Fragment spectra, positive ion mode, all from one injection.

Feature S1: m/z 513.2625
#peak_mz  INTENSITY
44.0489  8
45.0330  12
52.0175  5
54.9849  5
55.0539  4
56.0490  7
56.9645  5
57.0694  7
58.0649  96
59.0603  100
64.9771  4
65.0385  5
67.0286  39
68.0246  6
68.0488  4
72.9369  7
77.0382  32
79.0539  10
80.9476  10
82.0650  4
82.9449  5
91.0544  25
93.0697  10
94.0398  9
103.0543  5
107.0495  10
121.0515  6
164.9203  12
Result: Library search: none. No confident formula. By mass alone: 93.0697 C7H9+, 91.0544 C7H7+, 77.0382 C6H5+, 59.0603 C2H7N2+, 58.0649 C3H8N+. RT = 200 s

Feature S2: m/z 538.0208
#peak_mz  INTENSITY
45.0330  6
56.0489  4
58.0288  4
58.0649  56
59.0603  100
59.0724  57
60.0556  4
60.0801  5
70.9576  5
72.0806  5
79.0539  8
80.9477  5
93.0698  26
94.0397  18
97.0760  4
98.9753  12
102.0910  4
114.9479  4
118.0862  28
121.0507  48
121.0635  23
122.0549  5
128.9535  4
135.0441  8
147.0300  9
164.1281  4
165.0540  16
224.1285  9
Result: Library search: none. No confident formula. By mass alone: 118.0862 C5H12NO2+, 94.0397 C4H4N3+, 93.0698 C7H9+, 59.0603 C2H7N2+, 58.0649 C3H8N+. RT = 192 s

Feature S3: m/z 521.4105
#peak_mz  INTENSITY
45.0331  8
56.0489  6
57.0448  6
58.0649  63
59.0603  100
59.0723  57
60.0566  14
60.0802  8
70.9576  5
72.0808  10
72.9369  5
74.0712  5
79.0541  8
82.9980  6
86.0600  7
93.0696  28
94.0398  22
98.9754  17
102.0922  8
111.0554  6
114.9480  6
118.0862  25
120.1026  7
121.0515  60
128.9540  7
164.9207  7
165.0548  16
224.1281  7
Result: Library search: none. No confident formula. By mass alone: 118.0862 C5H12NO2+, 94.0398 C4H4N3+, 93.0696 C7H9+, 59.0603 C2H7N2+, 58.0649 C3H8N+. RT = 180 s

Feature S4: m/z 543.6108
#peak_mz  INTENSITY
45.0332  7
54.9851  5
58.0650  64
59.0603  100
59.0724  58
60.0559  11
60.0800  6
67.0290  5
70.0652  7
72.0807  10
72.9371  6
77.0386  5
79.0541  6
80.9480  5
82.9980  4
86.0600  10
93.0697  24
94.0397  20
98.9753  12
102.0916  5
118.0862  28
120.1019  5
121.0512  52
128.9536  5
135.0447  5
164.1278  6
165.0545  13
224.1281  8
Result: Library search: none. No confident formula. By mass alone: 118.0862 C5H12NO2+, 94.0397 C4H4N3+, 93.0697 C7H9+, 59.0603 C2H7N2+, 58.0650 C3H8N+. RT = 181 s

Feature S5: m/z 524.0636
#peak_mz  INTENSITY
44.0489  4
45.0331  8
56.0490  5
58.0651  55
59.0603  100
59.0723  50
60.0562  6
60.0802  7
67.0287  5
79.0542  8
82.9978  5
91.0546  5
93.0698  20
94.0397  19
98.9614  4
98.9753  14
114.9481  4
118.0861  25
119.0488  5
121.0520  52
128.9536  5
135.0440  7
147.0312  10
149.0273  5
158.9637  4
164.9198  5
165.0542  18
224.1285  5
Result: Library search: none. No confident formula. By mass alone: 118.0861 C5H12NO2+, 94.0397 C4H4N3+, 93.0698 C7H9+, 59.0603 C2H7N2+, 58.0651 C3H8N+. RT = 196 s

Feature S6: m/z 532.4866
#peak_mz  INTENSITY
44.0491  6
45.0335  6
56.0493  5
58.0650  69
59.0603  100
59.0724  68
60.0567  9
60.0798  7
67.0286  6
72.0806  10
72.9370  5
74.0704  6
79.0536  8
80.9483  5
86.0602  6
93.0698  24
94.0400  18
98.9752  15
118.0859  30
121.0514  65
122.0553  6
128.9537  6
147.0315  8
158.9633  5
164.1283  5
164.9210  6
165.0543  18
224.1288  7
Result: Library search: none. No confident formula. By mass alone: 94.0400 C4H4N3+, 93.0698 C7H9+, 72.0806 C4H10N+, 59.0603 C2H7N2+, 58.0650 C3H8N+. RT = 184 s

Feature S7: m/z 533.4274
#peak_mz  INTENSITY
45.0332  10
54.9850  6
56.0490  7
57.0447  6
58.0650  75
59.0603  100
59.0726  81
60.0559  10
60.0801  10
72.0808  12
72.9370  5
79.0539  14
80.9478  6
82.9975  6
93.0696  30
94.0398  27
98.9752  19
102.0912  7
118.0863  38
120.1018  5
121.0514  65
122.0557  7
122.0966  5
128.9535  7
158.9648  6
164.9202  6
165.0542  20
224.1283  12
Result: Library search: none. No confident formula. By mass alone: 118.0863 C5H12NO2+, 94.0398 C4H4N3+, 93.0696 C7H9+, 59.0603 C2H7N2+, 58.0650 C3H8N+. RT = 179 s

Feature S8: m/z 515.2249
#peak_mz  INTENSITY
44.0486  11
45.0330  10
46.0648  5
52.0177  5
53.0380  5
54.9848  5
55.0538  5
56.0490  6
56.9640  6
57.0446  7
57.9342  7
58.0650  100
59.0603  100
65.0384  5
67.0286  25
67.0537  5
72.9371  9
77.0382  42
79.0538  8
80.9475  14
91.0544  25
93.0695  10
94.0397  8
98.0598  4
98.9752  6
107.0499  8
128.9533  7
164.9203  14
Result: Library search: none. No confident formula. By mass alone: 94.0397 C4H4N3+, 91.0544 C7H7+, 77.0382 C6H5+, 59.0603 C2H7N2+, 58.0650 C3H8N+. RT = 193 s

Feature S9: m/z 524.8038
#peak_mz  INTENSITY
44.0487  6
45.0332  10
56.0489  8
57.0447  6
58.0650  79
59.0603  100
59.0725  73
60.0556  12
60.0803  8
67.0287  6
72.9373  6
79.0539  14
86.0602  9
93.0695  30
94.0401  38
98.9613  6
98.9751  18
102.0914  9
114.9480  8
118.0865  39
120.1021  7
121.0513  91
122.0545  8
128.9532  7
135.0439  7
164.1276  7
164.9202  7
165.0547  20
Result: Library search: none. No confident formula. By mass alone: 118.0865 C5H12NO2+, 94.0401 C4H4N3+, 93.0695 C7H9+, 59.0603 C2H7N2+, 58.0650 C3H8N+. RT = 177 s

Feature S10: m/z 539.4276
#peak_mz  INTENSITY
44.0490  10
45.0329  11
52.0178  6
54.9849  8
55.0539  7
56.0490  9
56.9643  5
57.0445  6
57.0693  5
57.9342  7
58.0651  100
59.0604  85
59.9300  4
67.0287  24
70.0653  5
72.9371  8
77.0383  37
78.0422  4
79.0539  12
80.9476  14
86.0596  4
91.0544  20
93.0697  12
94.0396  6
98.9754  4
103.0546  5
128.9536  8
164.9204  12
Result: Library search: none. Ranked ion formulas (unconfirmed): C28H55N6O4+ 0.13. By mass alone: 91.0544 C7H7+, 77.0383 C6H5+, 67.0287 C3H3N2+, 59.0604 C2H7N2+, 58.0651 C3H8N+. RT = 183 s

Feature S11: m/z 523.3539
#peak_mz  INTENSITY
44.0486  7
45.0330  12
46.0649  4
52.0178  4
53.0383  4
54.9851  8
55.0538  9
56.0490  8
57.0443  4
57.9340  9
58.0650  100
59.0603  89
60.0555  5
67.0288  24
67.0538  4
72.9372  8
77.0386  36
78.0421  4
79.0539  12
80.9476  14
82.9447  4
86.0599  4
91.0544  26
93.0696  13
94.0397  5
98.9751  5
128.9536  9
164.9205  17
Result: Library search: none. No confident formula. By mass alone: 91.0544 C7H7+, 77.0386 C6H5+, 67.0288 C3H3N2+, 59.0603 C2H7N2+, 58.0650 C3H8N+. RT = 183 s

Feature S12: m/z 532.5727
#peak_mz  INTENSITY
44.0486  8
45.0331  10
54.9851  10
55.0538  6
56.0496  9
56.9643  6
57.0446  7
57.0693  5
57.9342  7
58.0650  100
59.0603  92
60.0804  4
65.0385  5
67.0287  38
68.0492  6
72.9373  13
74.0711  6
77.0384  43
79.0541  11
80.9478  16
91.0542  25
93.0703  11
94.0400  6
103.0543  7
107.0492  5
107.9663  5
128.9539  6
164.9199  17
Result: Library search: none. No confident formula. By mass alone: 91.0542 C7H7+, 77.0384 C6H5+, 67.0287 C3H3N2+, 59.0603 C2H7N2+, 58.0650 C3H8N+. RT = 182 s

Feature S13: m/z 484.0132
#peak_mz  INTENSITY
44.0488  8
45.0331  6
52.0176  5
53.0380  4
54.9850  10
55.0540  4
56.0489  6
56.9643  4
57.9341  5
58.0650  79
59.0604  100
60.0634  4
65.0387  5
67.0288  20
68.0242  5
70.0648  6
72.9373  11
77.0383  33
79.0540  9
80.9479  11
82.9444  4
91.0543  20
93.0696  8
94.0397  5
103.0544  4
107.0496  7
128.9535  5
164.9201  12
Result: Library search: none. No confident formula. By mass alone: 91.0543 C7H7+, 77.0383 C6H5+, 67.0288 C3H3N2+, 59.0604 C2H7N2+, 58.0650 C3H8N+. RT = 199 s

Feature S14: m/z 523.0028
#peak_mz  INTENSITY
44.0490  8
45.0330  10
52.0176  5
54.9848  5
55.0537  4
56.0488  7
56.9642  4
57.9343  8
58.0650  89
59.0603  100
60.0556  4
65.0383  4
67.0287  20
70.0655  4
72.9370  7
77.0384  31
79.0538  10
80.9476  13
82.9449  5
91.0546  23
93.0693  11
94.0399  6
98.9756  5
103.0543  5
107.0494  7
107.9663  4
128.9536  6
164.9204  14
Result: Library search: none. No confident formula. By mass alone: 91.0546 C7H7+, 77.0384 C6H5+, 67.0287 C3H3N2+, 59.0603 C2H7N2+, 58.0650 C3H8N+. RT = 189 s

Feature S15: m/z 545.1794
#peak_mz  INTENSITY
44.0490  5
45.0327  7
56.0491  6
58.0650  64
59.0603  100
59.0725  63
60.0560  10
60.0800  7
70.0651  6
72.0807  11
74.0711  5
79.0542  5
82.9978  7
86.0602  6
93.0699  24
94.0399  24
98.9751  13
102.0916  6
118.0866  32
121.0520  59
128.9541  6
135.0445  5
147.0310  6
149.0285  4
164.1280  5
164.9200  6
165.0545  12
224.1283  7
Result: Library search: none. No confident formula. By mass alone: 118.0866 C5H12NO2+, 94.0399 C4H4N3+, 93.0699 C7H9+, 59.0603 C2H7N2+, 58.0650 C3H8N+. RT = 183 s

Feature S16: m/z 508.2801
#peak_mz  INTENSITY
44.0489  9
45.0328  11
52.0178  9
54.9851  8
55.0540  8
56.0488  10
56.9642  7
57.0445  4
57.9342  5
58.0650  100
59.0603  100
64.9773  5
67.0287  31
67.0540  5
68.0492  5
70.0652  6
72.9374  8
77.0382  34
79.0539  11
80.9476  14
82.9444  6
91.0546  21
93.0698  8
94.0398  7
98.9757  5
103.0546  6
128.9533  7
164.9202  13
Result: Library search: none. Ranked ion formulas (unconfirmed): C29H38N3O5+ 0.33. By mass alone: 91.0546 C7H7+, 77.0382 C6H5+, 67.0287 C3H3N2+, 59.0603 C2H7N2+, 58.0650 C3H8N+. RT = 185 s

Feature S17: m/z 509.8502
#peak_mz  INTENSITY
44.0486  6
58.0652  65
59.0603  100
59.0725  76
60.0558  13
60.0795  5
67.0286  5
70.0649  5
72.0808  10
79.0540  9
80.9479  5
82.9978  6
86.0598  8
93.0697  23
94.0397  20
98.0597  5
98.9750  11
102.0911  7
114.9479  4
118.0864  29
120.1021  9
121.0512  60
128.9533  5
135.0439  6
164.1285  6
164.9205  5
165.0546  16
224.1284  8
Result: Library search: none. No confident formula. By mass alone: 118.0864 C5H12NO2+, 94.0397 C4H4N3+, 93.0697 C7H9+, 59.0603 C2H7N2+, 58.0652 C3H8N+. RT = 182 s

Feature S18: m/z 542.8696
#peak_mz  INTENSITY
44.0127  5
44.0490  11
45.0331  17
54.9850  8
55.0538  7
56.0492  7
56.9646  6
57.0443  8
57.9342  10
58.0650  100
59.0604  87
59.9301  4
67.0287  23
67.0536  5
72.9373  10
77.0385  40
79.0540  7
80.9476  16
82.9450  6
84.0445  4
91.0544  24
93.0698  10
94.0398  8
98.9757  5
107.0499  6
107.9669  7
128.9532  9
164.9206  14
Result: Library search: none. No confident formula. By mass alone: 91.0544 C7H7+, 77.0385 C6H5+, 67.0287 C3H3N2+, 59.0604 C2H7N2+, 58.0650 C3H8N+. RT = 180 s

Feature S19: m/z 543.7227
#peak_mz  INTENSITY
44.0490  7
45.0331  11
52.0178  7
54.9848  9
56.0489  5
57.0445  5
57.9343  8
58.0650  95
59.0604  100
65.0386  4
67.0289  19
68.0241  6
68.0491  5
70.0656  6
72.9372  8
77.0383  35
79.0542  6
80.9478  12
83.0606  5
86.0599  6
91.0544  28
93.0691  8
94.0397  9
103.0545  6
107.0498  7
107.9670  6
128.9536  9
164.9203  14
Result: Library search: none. No confident formula. By mass alone: 91.0544 C7H7+, 77.0383 C6H5+, 67.0289 C3H3N2+, 59.0604 C2H7N2+, 58.0650 C3H8N+. RT = 188 s

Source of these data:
Species named by the depositors: Water
Study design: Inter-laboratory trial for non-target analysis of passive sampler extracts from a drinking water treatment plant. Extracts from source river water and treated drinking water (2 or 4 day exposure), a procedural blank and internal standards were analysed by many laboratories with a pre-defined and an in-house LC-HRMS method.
Material: drinking water passive sampler extract
Method: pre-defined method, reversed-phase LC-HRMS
